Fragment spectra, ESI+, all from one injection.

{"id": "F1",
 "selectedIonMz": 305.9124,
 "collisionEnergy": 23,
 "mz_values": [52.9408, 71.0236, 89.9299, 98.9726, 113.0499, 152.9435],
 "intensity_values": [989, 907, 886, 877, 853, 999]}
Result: Likely inorganic or metal-containing ion. Confidence 0.65. Eluted at 24.0 min.

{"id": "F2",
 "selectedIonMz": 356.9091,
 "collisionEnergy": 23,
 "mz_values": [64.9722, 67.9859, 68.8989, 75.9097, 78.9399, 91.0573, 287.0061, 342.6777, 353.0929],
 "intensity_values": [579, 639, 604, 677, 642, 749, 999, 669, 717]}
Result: Likely inorganic or metal-containing ion. Confidence 0.65. Eluted at 24.1 min.

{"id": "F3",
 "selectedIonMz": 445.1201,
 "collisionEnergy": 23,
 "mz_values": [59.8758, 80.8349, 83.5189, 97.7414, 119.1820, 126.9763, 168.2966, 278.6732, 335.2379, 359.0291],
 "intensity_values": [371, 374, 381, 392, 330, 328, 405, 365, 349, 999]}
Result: Likely siloxane background ion. This scan alone may not settle the call. Confidence 0.93. Eluted at 23.7 min.

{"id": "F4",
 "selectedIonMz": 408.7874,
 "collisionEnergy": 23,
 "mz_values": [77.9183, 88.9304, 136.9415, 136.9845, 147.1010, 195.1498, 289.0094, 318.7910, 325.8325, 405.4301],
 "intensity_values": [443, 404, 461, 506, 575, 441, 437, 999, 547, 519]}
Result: Likely inorganic or metal-containing ion. Confidence 0.65. The spectrum may be mixed. Eluted at 23.8 min.

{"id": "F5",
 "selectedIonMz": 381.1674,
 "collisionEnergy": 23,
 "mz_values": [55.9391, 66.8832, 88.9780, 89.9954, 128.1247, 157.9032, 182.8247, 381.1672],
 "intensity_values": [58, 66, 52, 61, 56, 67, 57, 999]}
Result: Tentative composition C21H26NaO5+. Eluted at 24.0 min.

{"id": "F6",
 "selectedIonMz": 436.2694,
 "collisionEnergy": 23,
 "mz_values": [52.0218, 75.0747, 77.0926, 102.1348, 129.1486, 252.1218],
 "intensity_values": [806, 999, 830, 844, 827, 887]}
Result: Tentative composition C24H38NO6+. Another ion of the same compound would help confirm this. Some main peaks are unassigned, so the spectrum may be mixed. Eluted at 23.8 min.

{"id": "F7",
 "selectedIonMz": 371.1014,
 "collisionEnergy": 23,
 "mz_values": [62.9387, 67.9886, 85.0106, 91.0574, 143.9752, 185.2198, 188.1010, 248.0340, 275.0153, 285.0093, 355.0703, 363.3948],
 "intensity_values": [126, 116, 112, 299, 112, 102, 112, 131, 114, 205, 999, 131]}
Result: Likely siloxane background ion. This scan alone may not settle the call. Confidence 0.93. Eluted at 24.3 min.

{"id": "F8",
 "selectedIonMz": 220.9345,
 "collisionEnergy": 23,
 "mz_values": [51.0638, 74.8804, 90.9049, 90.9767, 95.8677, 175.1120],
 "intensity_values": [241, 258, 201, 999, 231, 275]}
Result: Likely inorganic or metal-containing ion. Confidence 0.65. The spectrum may be mixed. Eluted at 24.5 min.

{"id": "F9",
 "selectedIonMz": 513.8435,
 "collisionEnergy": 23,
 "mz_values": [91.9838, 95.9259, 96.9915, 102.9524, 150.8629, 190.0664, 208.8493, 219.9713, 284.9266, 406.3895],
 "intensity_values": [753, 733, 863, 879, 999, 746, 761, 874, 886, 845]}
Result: Likely inorganic or metal-containing ion. Confidence 0.65. Eluted at 23.6 min.

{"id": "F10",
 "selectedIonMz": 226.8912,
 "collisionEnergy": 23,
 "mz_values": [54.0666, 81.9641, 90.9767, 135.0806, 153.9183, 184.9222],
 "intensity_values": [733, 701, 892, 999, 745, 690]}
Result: Likely inorganic or metal-containing ion. Confidence 0.65. The spectrum may be mixed. Eluted at 23.8 min.

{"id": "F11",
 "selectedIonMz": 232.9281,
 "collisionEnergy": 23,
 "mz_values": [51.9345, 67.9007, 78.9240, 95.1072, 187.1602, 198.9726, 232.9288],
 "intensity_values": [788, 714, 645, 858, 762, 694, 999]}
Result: Likely inorganic or metal-containing ion. Confidence 0.65. Eluted at 24.0 min.

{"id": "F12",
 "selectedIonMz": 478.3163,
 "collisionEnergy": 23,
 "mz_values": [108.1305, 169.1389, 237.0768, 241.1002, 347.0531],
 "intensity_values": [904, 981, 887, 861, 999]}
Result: Tentative composition C27H44NO6+. Some main peaks are unassigned, so the spectrum may be mixed. Eluted at 23.9 min.

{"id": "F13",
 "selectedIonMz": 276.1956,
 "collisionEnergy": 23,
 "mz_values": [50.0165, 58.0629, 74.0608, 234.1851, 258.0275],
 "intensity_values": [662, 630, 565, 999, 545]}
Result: Tentative composition C17H26NO2+. Eluted at 24.6 min.

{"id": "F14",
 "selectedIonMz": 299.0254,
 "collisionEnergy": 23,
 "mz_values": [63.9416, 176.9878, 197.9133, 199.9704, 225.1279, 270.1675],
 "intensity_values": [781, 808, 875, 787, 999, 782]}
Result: Likely inorganic or metal-containing ion. Confidence 0.65. The spectrum may be mixed. Eluted at 23.7 min.

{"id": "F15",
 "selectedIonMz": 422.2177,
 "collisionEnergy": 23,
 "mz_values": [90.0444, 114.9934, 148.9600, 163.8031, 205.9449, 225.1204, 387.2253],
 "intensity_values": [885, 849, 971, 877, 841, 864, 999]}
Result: Tentative composition C22H32NO7+. Another ion of the same compound would help confirm this. Some main peaks are unassigned, so the spectrum may be mixed. Eluted at 24.1 min.

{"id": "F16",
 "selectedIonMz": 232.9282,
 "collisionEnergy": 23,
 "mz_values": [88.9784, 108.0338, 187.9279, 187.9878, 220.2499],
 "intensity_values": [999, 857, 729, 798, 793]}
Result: Likely inorganic or metal-containing ion. Confidence 0.65. Eluted at 24.5 min.

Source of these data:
Organism: Homo sapiens
Mass spectrometer: Thermo Orbitrap Exploris 240
Preparation in this study: Cells washed with PBS, scraped in cold 50% methanol, lipids extracted twice with chloroform, dried, resuspended in methanol:chloroform:isopropanol 1:1:1; reverse-phase C18 UHPLC, Orbitrap Exploris 240, positive mode, full scan with dd-MS2.
Study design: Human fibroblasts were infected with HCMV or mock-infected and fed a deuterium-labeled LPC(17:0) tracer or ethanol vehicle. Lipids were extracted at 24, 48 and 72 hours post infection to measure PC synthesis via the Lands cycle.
Strain: HFF-hTERT fibroblasts
Material: cultured fibroblast cells
Time: 24 hours post infection
Treatment: mock infection
Title: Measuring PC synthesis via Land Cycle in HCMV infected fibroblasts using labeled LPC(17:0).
